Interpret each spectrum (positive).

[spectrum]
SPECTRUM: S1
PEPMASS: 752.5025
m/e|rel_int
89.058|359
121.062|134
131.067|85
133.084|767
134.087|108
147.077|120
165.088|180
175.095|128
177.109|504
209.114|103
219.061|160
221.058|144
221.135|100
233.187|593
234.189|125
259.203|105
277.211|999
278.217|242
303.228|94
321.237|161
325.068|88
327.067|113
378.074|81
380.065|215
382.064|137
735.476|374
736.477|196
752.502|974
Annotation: Neutral losses: NH3 to 735.476. No confident formula. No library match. It comes off at 10.5 min.

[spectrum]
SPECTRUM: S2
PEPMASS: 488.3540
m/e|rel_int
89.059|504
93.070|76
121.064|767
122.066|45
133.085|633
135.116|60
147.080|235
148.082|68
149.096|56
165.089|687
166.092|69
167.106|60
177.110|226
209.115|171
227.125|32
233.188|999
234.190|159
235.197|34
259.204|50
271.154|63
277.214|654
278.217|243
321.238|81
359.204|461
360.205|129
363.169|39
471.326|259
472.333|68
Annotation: By mass alone: 93.070 C7H9+, 89.059 C4H9O2+. Possible markers: 89.059 (polyethylene glycol unit). No confident formula. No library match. It comes off at 10.2 min.

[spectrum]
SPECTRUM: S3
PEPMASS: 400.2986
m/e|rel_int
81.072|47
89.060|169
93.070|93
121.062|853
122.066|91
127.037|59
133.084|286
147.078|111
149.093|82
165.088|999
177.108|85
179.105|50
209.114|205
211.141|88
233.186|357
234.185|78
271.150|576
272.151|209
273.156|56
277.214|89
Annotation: By mass alone: 93.070 C7H9+, 89.060 C4H9O2+. Possible markers: 89.060 (polyethylene glycol unit). No confident formula. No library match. It comes off at 10.7 min.

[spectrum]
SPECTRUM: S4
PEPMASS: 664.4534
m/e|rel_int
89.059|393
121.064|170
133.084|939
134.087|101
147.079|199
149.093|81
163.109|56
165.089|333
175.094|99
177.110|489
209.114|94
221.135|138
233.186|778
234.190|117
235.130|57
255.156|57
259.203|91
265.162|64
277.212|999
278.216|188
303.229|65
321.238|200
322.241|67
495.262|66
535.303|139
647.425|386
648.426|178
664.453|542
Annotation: Neutral losses: NH3 to 647.425. No confident formula. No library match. It comes off at 10.4 min.

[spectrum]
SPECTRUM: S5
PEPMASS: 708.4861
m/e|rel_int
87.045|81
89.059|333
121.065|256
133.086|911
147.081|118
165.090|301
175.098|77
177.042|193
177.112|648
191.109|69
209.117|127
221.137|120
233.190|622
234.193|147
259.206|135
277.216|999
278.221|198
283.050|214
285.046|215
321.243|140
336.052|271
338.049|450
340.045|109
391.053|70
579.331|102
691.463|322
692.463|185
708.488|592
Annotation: [M+NH4]+ of C36H66O12; a weak lead is Octoxynol-11, CC(C)(C)CC(C)(C)c1ccc(OCCOCCOCCOCCOCCOCCOCCOCCOCCOCCOCCO)cc1 or something close to it. It comes off at 10.0 min.
Assigned peaks: m/z 708.488 precursor; m/z 692.463 C35H66NO12+ (loss of CH4); m/z 691.463 C36H67O12+ (loss of NH3); m/z 321.243 C20H33O3+; m/z 285.046 C8H13O11+; m/z 277.216 C18H29O2+; m/z 259.206 C18H27O+; m/z 233.190 C16H25O+; m/z 209.117 C12H17O3+; m/z 177.042 C9H7NO3+•; m/z 121.065 C8H9O+; m/z 89.059 C4H9O2+; m/z 87.045 C4H7O2+
Chance of each structure for C36H66O12 [M+NH4]+: Octoxynol-11, CC(C)(C)CC(C)(C)c1ccc(OCCOCCOCCOCCOCCOCCOCCOCCOCCOCCOCCO)cc1 0.31; CCCCCCCCc1ccc(OCCOCCOCCOCCOCCOCCOCCOCCOCCOCCOCCO)cc1 0.11; something else 0.58

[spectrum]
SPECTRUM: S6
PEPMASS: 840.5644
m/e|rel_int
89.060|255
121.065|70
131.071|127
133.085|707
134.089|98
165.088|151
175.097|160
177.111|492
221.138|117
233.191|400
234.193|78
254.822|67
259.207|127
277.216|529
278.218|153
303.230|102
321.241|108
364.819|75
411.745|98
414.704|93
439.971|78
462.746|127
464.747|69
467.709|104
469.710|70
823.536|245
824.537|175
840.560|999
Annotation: Neutral losses: NH3 to 823.536. By mass alone: 89.060 C4H9O2+. Possible markers: 89.060 (polyethylene glycol unit). No confident formula. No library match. It comes off at 10.1 min.

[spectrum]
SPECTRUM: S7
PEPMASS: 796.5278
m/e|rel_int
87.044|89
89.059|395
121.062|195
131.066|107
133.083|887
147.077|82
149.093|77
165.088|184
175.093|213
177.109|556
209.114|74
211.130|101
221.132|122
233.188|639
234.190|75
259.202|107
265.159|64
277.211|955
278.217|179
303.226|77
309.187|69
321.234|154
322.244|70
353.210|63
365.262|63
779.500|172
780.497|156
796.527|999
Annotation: Neutral losses: NH3 to 779.500. By mass alone: 87.044 C4H7O2+. No confident formula. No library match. It comes off at 10.6 min.

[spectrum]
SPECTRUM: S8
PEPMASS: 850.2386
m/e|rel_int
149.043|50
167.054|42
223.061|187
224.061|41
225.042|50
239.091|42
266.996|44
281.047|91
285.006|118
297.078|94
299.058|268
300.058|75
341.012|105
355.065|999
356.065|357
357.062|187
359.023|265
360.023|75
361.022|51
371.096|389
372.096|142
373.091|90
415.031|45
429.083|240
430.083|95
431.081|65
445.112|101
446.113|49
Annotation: Reads as siloxane background ion. It comes off at 10.5 min.

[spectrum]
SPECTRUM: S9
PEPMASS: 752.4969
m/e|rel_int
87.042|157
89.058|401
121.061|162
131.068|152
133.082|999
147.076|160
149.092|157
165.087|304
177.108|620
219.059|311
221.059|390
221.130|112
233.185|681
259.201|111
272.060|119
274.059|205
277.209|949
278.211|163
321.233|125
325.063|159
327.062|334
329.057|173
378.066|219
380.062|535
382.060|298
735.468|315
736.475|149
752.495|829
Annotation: By mass alone: 149.092 C5H13N2O3+. No confident formula. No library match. It comes off at 11.1 min.

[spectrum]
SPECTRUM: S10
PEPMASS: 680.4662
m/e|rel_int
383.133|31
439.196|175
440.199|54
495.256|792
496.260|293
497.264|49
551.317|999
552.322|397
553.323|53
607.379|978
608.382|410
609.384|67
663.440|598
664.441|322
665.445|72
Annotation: Neutral losses: NH3 to 663.440. Formula candidates: C45H62NO4+ (78% of fragment height). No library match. It comes off at 11.3 min.

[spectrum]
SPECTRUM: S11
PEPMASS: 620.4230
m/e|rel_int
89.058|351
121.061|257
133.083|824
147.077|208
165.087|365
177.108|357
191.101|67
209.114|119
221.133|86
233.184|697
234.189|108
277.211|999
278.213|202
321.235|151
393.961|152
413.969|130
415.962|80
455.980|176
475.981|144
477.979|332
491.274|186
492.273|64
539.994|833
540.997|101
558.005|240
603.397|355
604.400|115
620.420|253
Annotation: Neutral losses: NH3 to 603.397. No confident formula. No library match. It comes off at 11.0 min.

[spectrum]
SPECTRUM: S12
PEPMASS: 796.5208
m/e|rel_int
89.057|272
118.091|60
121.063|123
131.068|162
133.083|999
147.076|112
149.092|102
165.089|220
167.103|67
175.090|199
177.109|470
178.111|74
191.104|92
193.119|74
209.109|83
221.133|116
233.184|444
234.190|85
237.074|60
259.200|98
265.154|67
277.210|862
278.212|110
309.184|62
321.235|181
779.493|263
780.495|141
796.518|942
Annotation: Neutral losses: NH3 to 779.493. By mass alone: 149.092 C5H13N2O3+. No confident formula. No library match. It comes off at 11.2 min.

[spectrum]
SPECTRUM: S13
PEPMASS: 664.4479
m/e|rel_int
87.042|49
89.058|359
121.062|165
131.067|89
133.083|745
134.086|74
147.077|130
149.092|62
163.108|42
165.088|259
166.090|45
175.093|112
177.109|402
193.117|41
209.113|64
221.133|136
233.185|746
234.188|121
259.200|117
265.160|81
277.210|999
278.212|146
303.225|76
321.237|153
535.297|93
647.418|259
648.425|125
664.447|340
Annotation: By mass alone: 149.092 C5H13N2O3+. No confident formula. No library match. It comes off at 10.9 min.

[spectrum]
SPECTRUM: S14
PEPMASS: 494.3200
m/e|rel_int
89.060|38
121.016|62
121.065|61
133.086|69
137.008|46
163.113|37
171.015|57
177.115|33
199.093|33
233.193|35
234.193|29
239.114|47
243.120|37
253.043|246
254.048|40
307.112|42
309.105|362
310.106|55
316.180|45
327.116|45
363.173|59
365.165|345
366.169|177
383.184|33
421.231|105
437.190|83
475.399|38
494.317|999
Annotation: By mass alone: 163.113 C11H15O+, 121.065 C8H9O+, 89.060 C4H9O2+. No confident formula. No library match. It comes off at 10.0 min.

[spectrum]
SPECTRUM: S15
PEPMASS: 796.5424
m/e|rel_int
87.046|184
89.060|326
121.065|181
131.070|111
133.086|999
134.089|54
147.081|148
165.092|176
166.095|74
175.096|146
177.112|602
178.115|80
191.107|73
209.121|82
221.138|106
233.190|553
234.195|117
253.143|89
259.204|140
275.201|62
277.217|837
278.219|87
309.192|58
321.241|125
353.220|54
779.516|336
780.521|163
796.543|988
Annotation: [M+NH4]+ of C40H74O14; a weak lead is Triton X-100.13, CC(C)(C)CC(C)(C)c1ccc(OCCOCCOCCOCCOCCOCCOCCOCCOCCOCCOCCOCCOCCO)cc1 or something close to it. It comes off at 10.1 min.
Assigned peaks: m/z 796.543 precursor; m/z 779.516 C40H75O14+ (loss of NH3); m/z 309.192 C14H29O7+; m/z 277.217 C18H29O2+; m/z 275.201 C18H27O2+; m/z 253.143 C14H21O4+; m/z 233.190 C16H25O+; m/z 191.107 C12H15O2+; m/z 121.065 C8H9O+; m/z 89.060 C4H9O2+
Chance of each structure for C40H74O14 [M+NH4]+: Triton X-100.13, CC(C)(C)CC(C)(C)c1ccc(OCCOCCOCCOCCOCCOCCOCCOCCOCCOCCOCCOCCOCCO)cc1 0.33; CCCCCCCCc1ccc(OCCOCCOCCOCCOCCOCCOCCOCCOCCOCCOCCOCCOCCO)cc1 0.11; something else 0.56

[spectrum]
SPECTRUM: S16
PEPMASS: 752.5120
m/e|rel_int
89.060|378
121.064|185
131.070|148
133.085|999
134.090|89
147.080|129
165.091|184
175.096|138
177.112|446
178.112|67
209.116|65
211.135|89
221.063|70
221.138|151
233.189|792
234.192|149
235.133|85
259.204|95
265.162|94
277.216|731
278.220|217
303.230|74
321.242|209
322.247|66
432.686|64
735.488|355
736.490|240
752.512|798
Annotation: Neutral losses: NH3 to 735.488. By mass alone: 89.060 C4H9O2+. Possible markers: 89.060 (polyethylene glycol unit). No confident formula. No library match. It comes off at 10.0 min.

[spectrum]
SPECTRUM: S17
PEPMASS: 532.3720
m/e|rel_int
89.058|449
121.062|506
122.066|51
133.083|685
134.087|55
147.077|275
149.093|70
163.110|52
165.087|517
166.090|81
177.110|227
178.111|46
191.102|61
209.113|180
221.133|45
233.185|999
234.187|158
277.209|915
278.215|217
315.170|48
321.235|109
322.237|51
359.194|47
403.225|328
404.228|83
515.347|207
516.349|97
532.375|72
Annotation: Neutral losses: NH3 to 515.347. By mass alone: 149.093 C5H13N2O3+. No confident formula. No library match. It comes off at 11.0 min.

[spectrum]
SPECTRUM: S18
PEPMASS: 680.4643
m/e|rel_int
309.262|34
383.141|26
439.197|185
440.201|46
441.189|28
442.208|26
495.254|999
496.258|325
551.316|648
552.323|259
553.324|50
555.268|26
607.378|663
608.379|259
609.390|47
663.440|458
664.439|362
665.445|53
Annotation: Neutral losses: NH3 to 663.440. Formula candidates: C45H62NO4+ (64% of fragment height). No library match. It comes off at 11.3 min.

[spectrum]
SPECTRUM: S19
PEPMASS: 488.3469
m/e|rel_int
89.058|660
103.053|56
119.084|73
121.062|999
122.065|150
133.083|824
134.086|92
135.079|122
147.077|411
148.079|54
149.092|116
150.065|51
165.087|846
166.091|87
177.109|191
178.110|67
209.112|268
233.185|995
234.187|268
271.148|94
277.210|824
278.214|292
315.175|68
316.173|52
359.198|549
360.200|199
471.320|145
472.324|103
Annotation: Neutral losses: NH3 to 471.320. By mass alone: 149.092 C5H13N2O3+. No confident formula. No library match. It comes off at 11.2 min.

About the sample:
Acquired on: maXis
Method: C18 RP-UHPLC, Bruker maXis Impact
Run type: blank
Dataset: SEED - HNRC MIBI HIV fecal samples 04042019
Tags: CMI, SEED, HIV, fecal, Human
MassIVE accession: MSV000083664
